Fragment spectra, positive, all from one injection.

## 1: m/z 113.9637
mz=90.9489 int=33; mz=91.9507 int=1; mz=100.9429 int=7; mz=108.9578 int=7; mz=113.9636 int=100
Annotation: Probably not a sample metabolite as such: iron adduct ion, FeC2H4NO+. Observed at 14.8 min.

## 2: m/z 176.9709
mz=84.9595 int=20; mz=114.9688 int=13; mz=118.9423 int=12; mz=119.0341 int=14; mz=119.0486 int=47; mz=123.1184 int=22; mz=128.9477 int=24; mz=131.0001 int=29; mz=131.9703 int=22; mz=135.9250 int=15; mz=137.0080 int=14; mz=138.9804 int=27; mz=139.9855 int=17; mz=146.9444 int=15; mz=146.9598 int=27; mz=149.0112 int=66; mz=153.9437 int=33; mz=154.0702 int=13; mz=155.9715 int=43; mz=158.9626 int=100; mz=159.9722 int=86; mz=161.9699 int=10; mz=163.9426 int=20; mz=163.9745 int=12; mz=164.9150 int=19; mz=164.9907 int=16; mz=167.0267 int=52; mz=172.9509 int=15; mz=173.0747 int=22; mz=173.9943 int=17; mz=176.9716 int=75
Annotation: Ion formula probably CH7O6P2+. This scan alone may not settle the call. Some main peaks are unassigned, so the spectrum may be mixed. Observed at 14.9 min.

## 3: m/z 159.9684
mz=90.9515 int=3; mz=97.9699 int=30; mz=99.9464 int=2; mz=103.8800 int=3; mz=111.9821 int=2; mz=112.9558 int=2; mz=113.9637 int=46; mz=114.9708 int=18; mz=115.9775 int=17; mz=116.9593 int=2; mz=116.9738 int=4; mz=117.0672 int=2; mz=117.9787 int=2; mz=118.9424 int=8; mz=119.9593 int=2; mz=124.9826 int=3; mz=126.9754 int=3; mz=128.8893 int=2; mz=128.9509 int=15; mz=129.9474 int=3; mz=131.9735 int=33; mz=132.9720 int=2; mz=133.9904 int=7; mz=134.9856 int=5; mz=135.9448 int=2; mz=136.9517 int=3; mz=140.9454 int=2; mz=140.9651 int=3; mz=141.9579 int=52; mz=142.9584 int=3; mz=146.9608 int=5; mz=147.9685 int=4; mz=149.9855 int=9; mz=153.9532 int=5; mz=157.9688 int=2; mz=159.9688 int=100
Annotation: Likely inorganic or metal-containing ion. Observed at 14.8 min.

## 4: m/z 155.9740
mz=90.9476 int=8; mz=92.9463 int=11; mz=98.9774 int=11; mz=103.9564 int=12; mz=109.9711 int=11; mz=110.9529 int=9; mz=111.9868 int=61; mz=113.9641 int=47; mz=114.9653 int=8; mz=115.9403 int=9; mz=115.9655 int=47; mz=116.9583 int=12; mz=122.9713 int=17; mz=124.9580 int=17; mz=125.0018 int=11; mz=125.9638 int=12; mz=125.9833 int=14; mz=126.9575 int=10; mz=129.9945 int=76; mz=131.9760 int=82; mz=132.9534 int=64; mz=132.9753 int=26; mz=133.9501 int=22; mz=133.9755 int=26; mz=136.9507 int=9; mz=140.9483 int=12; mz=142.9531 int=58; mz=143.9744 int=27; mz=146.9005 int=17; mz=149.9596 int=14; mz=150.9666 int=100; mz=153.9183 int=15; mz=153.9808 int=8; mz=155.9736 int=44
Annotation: Likely inorganic or metal-containing ion. Observed at 14.9 min.

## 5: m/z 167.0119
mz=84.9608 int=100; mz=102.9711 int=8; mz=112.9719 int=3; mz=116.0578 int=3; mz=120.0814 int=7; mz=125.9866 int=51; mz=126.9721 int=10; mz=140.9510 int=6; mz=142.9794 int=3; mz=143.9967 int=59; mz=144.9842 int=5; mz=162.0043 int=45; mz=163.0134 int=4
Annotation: Likely inorganic or metal-containing ion. Observed at 14.9 min.

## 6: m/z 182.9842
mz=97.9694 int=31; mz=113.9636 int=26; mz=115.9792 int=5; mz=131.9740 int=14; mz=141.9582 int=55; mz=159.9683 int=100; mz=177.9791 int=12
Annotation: Likely inorganic or metal-containing ion. Observed at 14.8 min.

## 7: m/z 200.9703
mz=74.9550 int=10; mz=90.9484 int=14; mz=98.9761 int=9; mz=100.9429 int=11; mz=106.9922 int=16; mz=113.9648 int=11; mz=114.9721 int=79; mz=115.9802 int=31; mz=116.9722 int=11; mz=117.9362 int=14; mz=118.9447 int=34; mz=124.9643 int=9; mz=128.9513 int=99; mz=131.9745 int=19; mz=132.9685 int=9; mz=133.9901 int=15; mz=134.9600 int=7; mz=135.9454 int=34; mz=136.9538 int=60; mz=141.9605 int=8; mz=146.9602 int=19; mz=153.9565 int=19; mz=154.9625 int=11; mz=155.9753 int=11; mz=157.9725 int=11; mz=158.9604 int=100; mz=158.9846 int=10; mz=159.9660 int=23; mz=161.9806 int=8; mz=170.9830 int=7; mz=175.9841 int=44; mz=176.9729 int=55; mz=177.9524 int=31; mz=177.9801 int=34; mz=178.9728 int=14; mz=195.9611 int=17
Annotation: Likely inorganic or metal-containing ion. Observed at 15.0 min.

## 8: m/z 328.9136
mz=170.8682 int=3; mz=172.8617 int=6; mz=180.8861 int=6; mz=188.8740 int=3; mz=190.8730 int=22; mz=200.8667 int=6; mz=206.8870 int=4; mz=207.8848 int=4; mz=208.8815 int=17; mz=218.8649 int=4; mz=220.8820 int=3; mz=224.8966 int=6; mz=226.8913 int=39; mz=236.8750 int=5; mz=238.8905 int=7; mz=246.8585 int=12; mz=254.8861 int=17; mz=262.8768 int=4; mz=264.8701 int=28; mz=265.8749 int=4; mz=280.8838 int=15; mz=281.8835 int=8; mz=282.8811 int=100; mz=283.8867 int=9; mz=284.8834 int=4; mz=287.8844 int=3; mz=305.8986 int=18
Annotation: Likely inorganic or metal-containing ion. Observed at 14.9 min.

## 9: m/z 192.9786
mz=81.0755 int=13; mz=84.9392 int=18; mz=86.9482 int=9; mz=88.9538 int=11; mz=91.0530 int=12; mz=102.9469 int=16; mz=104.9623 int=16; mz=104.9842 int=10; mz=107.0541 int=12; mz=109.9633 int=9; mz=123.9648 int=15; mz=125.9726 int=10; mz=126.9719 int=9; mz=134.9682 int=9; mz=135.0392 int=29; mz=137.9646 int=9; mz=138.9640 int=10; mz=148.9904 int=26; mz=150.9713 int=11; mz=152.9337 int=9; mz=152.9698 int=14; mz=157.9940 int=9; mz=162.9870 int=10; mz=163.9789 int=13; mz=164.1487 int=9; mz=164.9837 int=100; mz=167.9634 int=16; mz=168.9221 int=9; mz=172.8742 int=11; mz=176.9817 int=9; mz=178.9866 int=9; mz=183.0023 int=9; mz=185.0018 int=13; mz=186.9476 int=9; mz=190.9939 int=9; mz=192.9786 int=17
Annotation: Ion formula probably C5H5O6S+. This scan alone may not settle the call. Some main peaks are unassigned, so the spectrum may be mixed. Observed at 15.0 min.

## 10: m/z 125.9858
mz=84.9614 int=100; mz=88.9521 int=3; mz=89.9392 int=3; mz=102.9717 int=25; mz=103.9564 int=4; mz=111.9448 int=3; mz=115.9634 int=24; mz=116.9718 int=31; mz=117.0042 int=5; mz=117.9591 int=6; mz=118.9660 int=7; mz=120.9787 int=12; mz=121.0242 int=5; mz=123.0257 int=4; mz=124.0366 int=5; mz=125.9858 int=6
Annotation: Likely inorganic or metal-containing ion. Observed at 14.9 min.

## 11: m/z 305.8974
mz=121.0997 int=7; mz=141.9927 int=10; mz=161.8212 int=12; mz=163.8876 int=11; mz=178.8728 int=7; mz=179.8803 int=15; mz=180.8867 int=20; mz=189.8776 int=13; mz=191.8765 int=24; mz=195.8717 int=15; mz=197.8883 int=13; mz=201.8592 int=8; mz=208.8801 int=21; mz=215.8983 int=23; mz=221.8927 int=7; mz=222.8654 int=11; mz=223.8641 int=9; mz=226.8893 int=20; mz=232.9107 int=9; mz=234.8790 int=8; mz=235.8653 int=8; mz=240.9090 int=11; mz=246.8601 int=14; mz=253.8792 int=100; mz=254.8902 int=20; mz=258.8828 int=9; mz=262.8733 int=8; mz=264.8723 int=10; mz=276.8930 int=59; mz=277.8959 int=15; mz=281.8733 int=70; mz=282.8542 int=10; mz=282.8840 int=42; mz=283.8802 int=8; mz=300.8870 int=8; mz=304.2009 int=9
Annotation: Likely inorganic or metal-containing ion. Observed at 14.9 min.

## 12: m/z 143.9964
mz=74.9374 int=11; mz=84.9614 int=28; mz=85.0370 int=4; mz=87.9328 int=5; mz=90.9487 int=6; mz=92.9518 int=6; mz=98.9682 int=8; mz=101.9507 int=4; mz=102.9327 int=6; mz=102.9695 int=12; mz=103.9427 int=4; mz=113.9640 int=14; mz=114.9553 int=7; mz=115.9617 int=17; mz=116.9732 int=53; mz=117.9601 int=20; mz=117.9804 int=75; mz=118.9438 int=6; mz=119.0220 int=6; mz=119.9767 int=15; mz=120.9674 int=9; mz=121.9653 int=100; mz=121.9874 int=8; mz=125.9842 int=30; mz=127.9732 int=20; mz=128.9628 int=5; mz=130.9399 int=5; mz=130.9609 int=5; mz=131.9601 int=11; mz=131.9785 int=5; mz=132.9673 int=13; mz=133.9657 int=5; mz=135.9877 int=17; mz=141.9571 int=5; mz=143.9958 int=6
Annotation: Likely inorganic or metal-containing ion. This scan alone may not settle the call. Observed at 14.8 min.

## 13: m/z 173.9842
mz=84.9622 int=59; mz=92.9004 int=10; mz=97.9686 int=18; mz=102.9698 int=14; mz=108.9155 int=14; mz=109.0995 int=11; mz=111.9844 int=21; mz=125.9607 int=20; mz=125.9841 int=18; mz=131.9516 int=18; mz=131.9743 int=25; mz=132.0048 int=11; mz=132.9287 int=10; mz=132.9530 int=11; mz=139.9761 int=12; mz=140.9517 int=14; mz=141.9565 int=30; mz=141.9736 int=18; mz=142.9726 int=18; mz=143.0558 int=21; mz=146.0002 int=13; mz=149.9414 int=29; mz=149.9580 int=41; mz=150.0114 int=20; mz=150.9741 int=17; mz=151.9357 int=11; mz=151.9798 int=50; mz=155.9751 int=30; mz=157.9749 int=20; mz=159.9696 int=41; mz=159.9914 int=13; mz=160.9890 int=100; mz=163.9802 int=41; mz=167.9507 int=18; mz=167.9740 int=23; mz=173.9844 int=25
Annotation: Likely inorganic or metal-containing ion. This scan alone may not settle the call. Observed at 14.9 min.

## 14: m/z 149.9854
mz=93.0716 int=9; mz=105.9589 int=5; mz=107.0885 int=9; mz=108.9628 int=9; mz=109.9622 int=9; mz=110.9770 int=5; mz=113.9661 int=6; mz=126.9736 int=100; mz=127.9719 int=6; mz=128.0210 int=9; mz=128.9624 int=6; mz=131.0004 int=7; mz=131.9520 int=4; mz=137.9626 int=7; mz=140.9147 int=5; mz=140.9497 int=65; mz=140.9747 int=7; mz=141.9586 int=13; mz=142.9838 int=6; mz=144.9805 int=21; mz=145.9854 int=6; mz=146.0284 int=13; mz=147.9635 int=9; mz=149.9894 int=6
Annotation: Likely inorganic or metal-containing ion. Observed at 14.9 min.

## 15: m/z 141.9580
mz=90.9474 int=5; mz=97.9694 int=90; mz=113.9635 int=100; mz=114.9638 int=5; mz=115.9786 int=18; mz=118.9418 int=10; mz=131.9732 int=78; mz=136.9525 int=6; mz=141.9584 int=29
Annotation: Likely inorganic or metal-containing ion. Observed at 14.8 min.

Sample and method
Organism: Mus musculus
Instrument: maXis
Genotype: Pigr knockout
Time: 6 months
Extract: ethanol-water (9:1)
Strain: C57Bl/6
Treatment: high-fat diet
Material: feces
Health: T1d, NASH driven HCC
Method: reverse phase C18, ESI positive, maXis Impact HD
Antibiotics: none
Dataset: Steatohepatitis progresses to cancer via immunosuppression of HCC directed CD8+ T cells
